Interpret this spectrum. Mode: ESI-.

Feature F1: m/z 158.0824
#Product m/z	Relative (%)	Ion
57.9755	8
114.0924	14	C6H12NO- (CO2 lost)
130.0880	7	C6H12NO2- (CO lost)
158.0823	100	C7H12NO3- precursor
Assignment: Ion C7H12NO3-, likely [M-H]- of C7H13NO3; structure open. Confidence 0.87. RT 368 s. Energy setting: 57.

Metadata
Species named by the depositors: Eggerthella lenta
Mass spectrometer: Thermo Q Exactive HF hybrid Orbitrap
This injection: chromatography: HILIC; ACQUITY UPLC BEH Amide (150 x 2.1mm,1.7um); material: Bacterial culture supernatant; time: 44; time point: TP3; strain: 2243
Project: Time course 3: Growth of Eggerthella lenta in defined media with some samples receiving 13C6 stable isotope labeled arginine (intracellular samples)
